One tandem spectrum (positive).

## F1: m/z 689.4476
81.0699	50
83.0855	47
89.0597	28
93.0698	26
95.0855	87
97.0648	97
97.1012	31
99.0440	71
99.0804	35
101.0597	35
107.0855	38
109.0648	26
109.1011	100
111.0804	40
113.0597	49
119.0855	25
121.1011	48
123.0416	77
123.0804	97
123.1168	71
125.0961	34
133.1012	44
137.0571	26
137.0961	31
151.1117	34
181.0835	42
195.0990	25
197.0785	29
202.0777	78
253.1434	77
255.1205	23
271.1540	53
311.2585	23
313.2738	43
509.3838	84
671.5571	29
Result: Losses from the precursor: C6H12O6 to 509.3838. Main product ions: 109.1011 C8H13+, 97.0648 C6H9O+, 95.0855 C7H11+. Best ion formula, uncertain: C36H65O12+. (p = 0.60). Retention 10.9 min.

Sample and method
Source given for the study: environmental samples
Preparation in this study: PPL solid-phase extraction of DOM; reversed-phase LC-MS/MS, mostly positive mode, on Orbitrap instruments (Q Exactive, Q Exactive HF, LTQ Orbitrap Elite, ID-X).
Material: algae extract
Method: laboratory 19
Extract: PPL solid-phase extraction
Study: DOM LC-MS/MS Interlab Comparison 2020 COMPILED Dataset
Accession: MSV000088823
